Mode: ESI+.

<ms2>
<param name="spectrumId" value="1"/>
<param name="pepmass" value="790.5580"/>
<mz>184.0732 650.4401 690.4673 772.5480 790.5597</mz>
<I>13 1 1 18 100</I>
<label>"C5H15NO4P+" "C33H65NO9P+" "C36H69NO9P+" "C42H79NO9P+ (loss of H2O)" "precursor"</label>
</ms2>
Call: Ion formula probably C42H81NO10P+. Confidence 0.90. Elutes at 3.7 min.

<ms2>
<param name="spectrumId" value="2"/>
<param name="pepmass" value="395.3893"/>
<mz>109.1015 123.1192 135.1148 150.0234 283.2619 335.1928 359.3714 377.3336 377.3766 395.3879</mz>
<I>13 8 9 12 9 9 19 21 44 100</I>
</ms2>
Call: Ion formula probably C26H51O2+. A better scan would help confirm this. Elutes at 3.7 min.

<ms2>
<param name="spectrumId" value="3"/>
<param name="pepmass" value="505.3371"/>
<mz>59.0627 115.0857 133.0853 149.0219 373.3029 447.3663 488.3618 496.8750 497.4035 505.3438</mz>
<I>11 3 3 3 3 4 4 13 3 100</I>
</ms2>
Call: Low-mass fragments fit 115.0857 C5H11N2O+. No formula scored well. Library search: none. Elutes at 3.8 min.

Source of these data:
Method: QTOF positive mode
Material: pooled human plasma standard
Run type: standard
Project: Metabolomics Workbench ST000722 - GNPS - Metabolomics of Diapause in Aedes albopictus
MassIVE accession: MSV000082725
